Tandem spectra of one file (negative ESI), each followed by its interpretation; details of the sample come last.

{"spectrum_id": "S1", "collision_energy": 27.5, "precursor_mz": 593.1506, "ms2": [[575.140, 100, "C27H27O14- (H2O lost)"], [353.066, 29, "C19H13O7-"], [489.103, 21, "C23H21O12- (C4H8O3 lost)"], [369.061, 18, "C19H13O8-"], [297.076, 13, "C17H13O5-"], [593.150, 13, "C27H29O15- precursor"], [383.077, 11, "C20H15O8-"], [576.144, 10], [473.108, 9, "C23H21O11- (C4H8O4 lost)"], [311.056, 9, "C17H11O6-"], [323.056, 8, "C18H11O6-"], [399.072, 8, "C20H15O9- (C7H14O6 lost)"], [283.061, 8, "C16H11O5-"], [351.051, 8, "C19H11O7-"], [295.060, 6, "C17H11O5-"], [325.072, 5, "C18H13O6-"], [117.035, 4], [307.061, 4], [381.062, 3], [471.093, 3], [455.097, 3], [341.066, 3]]}
Interpretation: [M-H]- of C27H30O15; a weak lead is Vicenin 2, O=c1cc(-c2ccc(O)cc2)oc2c(C3OC(CO)C(O)C(O)C3O)c(O)c(C3OC(CO)C(O)C(O)C3O)c(O)c12 or something close to it. Confidence 0.69.

{"spectrum_id": "S2", "collision_energy": 27.5, "precursor_mz": 594.3411, "ms2": [[295.228, 100, "C18H31O3-"], [520.304, 88, "C25H47NO8P- (C3H6O2 lost)"], [59.014, 22, "C2H3O2-"], [195.139, 21, "C12H19O2-"], [277.217, 18, "C18H29O2-"], [78.959, 10, "O3P-"], [521.308, 9], [296.231, 5], [242.080, 5, "C7H17NO6P-"], [61.988, 3], [152.996, 3], [113.097, 2], [449.231, 2], [179.144, 2], [168.042, 2], [278.221, 1], [80.965, 1]]}
Interpretation: A weak lead: LPC 18:2;O, C26H50NO8P, [M+CH3COO]-. Confidence 0.86.

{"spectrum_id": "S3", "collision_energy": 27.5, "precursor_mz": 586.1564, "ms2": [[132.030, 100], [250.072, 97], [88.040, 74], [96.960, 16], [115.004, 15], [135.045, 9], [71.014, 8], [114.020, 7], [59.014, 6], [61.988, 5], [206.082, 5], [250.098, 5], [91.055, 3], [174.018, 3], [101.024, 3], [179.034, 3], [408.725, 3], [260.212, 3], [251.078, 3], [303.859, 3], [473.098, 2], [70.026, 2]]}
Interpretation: Low-mass fragments fit 115.004 C4H3O4-, 114.020 C4H4NO3-, 88.040 C3H6NO2-, 71.014 C3H3O2-, 59.014 C2H3O2-.

{"spectrum_id": "S4", "collision_energy": 27.5, "precursor_mz": 587.3434, "ms2": [[587.343, 100, "C30H51O11- precursor"], [59.014, 65, "C2H3O2-"], [71.014, 16, "C3H3O2-"], [377.268, 12], [467.300, 11, "C26H43O7- (C4H8O4 lost)"], [101.024, 8, "C4H5O3-"], [61.988, 8], [89.024, 7, "C3H5O3-"], [359.259, 7, "C23H35O3-"], [113.025, 6, "C5H5O3-"], [85.030, 6, "C4H5O2-"], [407.280, 6, "C24H39O5- (C6H12O6 lost)"], [315.269, 6, "C22H35O-"], [389.270, 5, "C24H37O4- (C6H14O7 lost)"], [96.960, 4], [73.029, 3, "C3H5O2-"], [211.134, 3, "C12H19O3-"], [485.310, 2], [83.014, 2], [327.267, 2], [118.970, 2], [179.058, 2]]}
Interpretation: Ion formula probably C30H51O11-. Confidence 0.78.

{"spectrum_id": "S5", "collision_energy": 27.5, "precursor_mz": 592.3253, "ms2": [[518.288, 100, "C25H45NO8P- (C3H6O2 lost)"], [293.212, 93, "C18H29O3-"], [59.014, 27, "C2H3O2-"], [78.959, 12, "O3P-"], [195.139, 12, "C12H19O2-"], [223.134, 11, "C13H19O3-"], [519.291, 9], [275.201, 8, "C18H27O2-"], [294.216, 6], [61.988, 5], [242.080, 5, "C7H17NO6P-"], [353.066, 5, "C12H18O10P-"], [152.996, 4, "C3H6O5P-"], [447.213, 4], [96.960, 3], [168.043, 3], [575.141, 3], [211.134, 2], [71.014, 2], [383.075, 2], [297.075, 2], [224.068, 2]]}
Interpretation: A weak lead: LPC 18:3;O, C26H48NO8P, [M+CH3COO]-. Confidence 0.73.

{"spectrum_id": "S6", "collision_energy": 27.5, "precursor_mz": 583.0858, "ms2": [[299.056, 100, "C16H11O6-"], [284.032, 51, "C15H8O6-•"], [165.056, 31, "C9H9O3-"], [150.032, 29, "C8H6O3-•"], [195.066, 17, "C10H11O4-"], [535.197, 15], [341.066, 14], [59.014, 12, "C2H3O2-"], [523.348, 11], [96.960, 9], [149.024, 9, "C8H5O3-"], [61.988, 7], [369.134, 7, "C21H21O6-"], [357.134, 7, "C20H21O6-"], [122.037, 5], [71.014, 5, "C3H3O2-"], [298.048, 4], [300.059, 4], [283.025, 4], [101.024, 3], [255.030, 3], [339.087, 2]]}
Interpretation: Ion C25H24ClO14-, likely [M+Cl]- of C25H24O14; structure open. Confidence 0.73.

{"spectrum_id": "S7", "collision_energy": 27.5, "precursor_mz": 587.1765, "ms2": [[339.123, 100, "C20H19O5-"], [269.082, 96, "C16H13O4-"], [61.988, 64], [59.014, 40, "C2H3O2-"], [254.058, 17, "C15H10O4-•"], [321.112, 14], [543.188, 12, "C28H31O11- (CO2 lost)"], [483.295, 8], [340.127, 7], [133.029, 7, "C8H5O2-"], [71.014, 7, "C3H3O2-"], [123.045, 7, "C7H7O2-"], [268.073, 7], [113.024, 6, "C5H5O3-"], [96.960, 6], [267.066, 6, "C16H11O4-"], [225.092, 5, "C15H13O2-"], [135.045, 5, "C8H7O2-"], [73.029, 5, "C3H5O2-"], [121.029, 5, "C7H5O2-"], [147.045, 5, "C9H7O2-"], [153.019, 5]]}
Interpretation: Ion formula probably C29H31O13-. Confidence 0.81.

{"spectrum_id": "S8", "collision_energy": 27.5, "precursor_mz": 591.3382, "ms2": [[59.014, 100, "C2H3O2-"], [487.327, 65, "C26H47O8- (C3H4O4 lost)"], [505.339, 27, "C26H49O9- (C3H2O3 lost)"], [71.014, 14, "C3H3O2-"], [101.024, 12, "C4H5O3-"], [375.240, 10, "C19H35O7-"], [85.030, 8, "C4H5O2-"], [83.014, 8, "C4H3O2-"], [488.331, 7], [161.046, 5, "C6H9O5-"], [113.024, 5, "C5H5O3-"], [73.030, 5, "C3H5O2-"], [93.071, 4, "C7H9-"], [357.229, 4, "C19H33O6-"], [71.022, 4], [547.348, 4], [213.186, 3], [55.018, 2], [259.151, 2], [506.338, 2], [111.009, 2], [234.949, 2]]}
Interpretation: Ion C29H51O12-, likely [M-H]- of C29H52O12; structure open. Confidence 0.89.

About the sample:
Organism listed for the study: Erythrina variegata
Mass spectrometer: Q Exactive
Dataset: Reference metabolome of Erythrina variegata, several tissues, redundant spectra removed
